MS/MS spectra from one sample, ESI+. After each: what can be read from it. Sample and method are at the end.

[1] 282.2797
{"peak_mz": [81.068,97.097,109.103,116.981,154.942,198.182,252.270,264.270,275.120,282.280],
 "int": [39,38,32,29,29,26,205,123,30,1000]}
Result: The ion is C18H36NO+. Eluted at 6.6 min.

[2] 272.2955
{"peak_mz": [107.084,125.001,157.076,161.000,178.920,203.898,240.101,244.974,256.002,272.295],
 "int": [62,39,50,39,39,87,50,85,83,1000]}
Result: Ion formula probably C17H38NO+. This scan alone may not settle the call. Eluted at 6.6 min.

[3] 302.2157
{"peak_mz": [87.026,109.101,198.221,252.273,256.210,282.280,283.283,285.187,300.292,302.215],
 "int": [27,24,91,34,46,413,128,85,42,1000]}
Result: Ion formula probably C16H32NO2S+. Eluted at 6.7 min.

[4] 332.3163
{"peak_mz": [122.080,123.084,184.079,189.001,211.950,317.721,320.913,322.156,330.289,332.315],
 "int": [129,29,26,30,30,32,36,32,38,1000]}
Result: Ion formula probably C19H42NO3+. Eluted at 6.7 min.

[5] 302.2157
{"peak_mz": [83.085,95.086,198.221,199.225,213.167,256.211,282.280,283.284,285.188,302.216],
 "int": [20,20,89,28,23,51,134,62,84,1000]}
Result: Ion formula probably C16H32NO2S+. This scan alone may not settle the call. Eluted at 6.7 min.

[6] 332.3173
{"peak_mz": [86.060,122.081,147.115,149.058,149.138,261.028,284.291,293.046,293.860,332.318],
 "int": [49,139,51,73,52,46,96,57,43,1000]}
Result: Fragments with one fitting formula: 122.081 C4H12NO3+, 86.060 C4H8NO+. Formula: undetermined. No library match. Eluted at 6.7 min.

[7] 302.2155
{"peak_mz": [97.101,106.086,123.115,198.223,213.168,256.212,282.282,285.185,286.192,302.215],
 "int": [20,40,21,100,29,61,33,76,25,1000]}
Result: Ion formula probably C16H32NO2S+. This scan alone may not settle the call. Eluted at 6.7 min.

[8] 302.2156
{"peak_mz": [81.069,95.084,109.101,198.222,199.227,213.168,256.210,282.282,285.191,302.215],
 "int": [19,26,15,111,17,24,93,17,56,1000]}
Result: Ion formula probably C16H32NO2S+. This scan alone may not settle the call. Eluted at 6.7 min.
Peak formulas, by exact mass: 302.215: C16H32NO2S+ (precursor) | 256.210: C15H30NS+ | 213.168: C13H25S+ | 198.222: C13H28N+ | 109.101: C8H13+ | 95.084: C7H11+

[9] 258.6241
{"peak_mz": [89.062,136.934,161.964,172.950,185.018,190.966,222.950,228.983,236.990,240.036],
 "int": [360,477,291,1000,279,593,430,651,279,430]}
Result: Likely inorganic or metal-containing ion. This scan alone may not settle the call. Eluted at 6.7 min.

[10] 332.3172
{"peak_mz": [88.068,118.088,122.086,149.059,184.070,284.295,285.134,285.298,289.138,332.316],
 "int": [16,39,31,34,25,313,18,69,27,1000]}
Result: Ion formula probably C19H42NO3+. This scan alone may not settle the call. Eluted at 6.8 min.
Peak formulas, by exact mass: 332.316: C19H42NO3+ (precursor) | 284.295: C18H38NO+

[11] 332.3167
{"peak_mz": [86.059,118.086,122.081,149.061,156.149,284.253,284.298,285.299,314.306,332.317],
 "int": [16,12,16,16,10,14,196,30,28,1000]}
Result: Ion formula probably C19H42NO3+. This scan alone may not settle the call. Eluted at 6.8 min.

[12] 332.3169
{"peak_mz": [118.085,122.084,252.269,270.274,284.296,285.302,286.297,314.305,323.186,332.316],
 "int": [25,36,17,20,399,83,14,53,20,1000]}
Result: Ion formula probably C19H42NO3+. This scan alone may not settle the call. Eluted at 6.8 min.
Peak formulas, by exact mass: 332.316: C19H42NO3+ (precursor) | 314.305: C19H40NO2+ | 284.296: C18H38NO+ | 252.269: C17H34N+

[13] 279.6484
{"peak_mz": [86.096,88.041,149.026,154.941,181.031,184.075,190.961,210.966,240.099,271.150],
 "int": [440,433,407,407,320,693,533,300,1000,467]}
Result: Formula: undetermined. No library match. Eluted at 6.8 min.

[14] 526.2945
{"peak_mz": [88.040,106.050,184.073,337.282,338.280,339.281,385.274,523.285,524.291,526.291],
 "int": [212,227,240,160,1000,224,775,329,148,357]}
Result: The ion is C27H45NO7P+. Eluted at 6.8 min.

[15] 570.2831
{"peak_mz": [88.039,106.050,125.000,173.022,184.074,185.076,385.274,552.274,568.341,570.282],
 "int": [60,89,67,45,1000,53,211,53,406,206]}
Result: Likely formula C28H44NO9P ([M+H]+, ion C28H45NO9P+). Likely class: Glycerophospholipids. Eluted at 6.9 min.
Peak formulas, by exact mass: 570.282: C28H45NO9P+ (precursor) | 385.274: C25H37O3+ | 184.074: C5H15NO4P+ | 125.000: C2H6O4P+ | 106.050: C3H8NO3+ | 88.039: C3H6NO2+

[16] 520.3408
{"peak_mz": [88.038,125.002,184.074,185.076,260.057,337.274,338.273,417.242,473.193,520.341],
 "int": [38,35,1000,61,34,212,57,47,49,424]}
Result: Likely the lipid LPC 18:2 (C26H50NO7P, [M+H]+). Eluted at 6.9 min.
Peak formulas, by exact mass: 520.341: C26H51NO7P+ (precursor) | 417.242: C21H38O6P+ | 337.274: C21H37O3+ | 184.074: C5H15NO4P+

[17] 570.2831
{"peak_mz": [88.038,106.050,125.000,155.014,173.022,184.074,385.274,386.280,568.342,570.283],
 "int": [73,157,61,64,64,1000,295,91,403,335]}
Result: A weak lead: LPS 22:6, C28H44NO9P, [M+H]+. Eluted at 6.9 min.
Peak formulas, by exact mass: 570.283: C28H45NO9P+ (precursor) | 385.274: C25H37O3+ | 184.074: C5H15NO4P+ | 173.022: C3H10O6P+ | 125.000: C2H6O4P+ | 106.050: C3H8NO3+

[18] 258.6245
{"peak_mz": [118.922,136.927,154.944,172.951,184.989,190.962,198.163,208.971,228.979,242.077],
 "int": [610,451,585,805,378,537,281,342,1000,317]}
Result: Likely inorganic or metal-containing ion. Eluted at 6.9 min.

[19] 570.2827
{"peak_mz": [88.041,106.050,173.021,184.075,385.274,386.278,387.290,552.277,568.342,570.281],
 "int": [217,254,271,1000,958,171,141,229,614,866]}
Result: A weak lead: LPS 22:6, C28H44NO9P, [M+H]+. This scan alone may not settle the call. Eluted at 6.9 min.
Peak formulas, by exact mass: 570.281: C28H45NO9P+ (precursor) | 387.290: C25H39O3+ | 385.274: C25H37O3+ | 184.075: C12H10NO+ | 173.021: C3H10O6P+ | 106.050: C3H8NO3+

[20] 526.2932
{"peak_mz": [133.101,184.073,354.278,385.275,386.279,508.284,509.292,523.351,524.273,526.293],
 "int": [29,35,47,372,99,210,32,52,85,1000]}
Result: The ion is C27H45NO7P+. Eluted at 6.9 min.

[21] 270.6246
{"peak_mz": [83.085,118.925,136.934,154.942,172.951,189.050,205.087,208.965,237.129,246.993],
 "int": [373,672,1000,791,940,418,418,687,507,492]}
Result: Likely inorganic or metal-containing ion. This scan alone may not settle the call. Eluted at 6.9 min.

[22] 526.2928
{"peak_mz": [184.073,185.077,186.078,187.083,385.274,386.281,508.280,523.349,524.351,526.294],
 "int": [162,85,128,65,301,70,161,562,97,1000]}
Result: Ion formula probably C27H45NO7P+. Eluted at 6.9 min.

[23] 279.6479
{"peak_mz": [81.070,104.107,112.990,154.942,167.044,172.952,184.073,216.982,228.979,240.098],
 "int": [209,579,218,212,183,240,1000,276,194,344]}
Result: Formula: undetermined. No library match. Eluted at 6.9 min.

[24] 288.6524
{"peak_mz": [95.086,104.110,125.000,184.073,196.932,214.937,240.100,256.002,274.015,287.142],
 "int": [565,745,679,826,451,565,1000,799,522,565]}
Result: Formula: undetermined. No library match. Eluted at 6.9 min.

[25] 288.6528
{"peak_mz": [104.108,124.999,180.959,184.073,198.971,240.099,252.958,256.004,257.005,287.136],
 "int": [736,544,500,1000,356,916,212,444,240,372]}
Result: Formula: undetermined. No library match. Eluted at 7.0 min.

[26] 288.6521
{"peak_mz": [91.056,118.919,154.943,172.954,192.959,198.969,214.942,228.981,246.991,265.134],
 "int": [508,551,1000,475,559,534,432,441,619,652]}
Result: Likely inorganic or metal-containing ion. Eluted at 7.0 min.

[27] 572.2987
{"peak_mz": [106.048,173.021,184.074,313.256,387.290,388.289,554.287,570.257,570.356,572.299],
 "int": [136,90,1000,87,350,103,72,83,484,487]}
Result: Likely the lipid LPS 22:5 (C28H46NO9P, [M+H]+). Eluted at 7.1 min.
Peak formulas, by exact mass: 572.299: C28H47NO9P+ (precursor) | 554.287: C28H45NO8P+ | 387.290: C25H39O3+ | 184.074: C5H15NO4P+ | 173.021: C3H10O6P+

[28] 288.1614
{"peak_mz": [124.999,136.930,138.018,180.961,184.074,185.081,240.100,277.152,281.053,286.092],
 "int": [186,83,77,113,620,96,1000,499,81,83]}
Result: Formula: undetermined. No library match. Eluted at 7.1 min.

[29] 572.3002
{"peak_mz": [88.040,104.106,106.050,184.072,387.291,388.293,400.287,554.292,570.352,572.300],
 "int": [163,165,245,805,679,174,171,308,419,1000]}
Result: A weak lead: LPS 22:5, C28H46NO9P, [M+H]+. This scan alone may not settle the call. Eluted at 7.1 min.
Peak formulas, by exact mass: 572.300: C28H47NO9P+ (precursor) | 387.291: C25H39O3+ | 184.072: C5H15NO4P+ | 106.050: C3H8NO3+ | 104.106: C5H14NO+ | 88.040: C3H6NO2+

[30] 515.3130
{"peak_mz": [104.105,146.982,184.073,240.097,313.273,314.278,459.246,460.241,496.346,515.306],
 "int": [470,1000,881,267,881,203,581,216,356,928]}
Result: Formula: undetermined. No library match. Eluted at 7.1 min.

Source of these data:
Organism or sample type: Mus musculus
MS platform: maXis
Treatment: saline control
Material: small intestine
Study: CalTech murine model autism study
Tags: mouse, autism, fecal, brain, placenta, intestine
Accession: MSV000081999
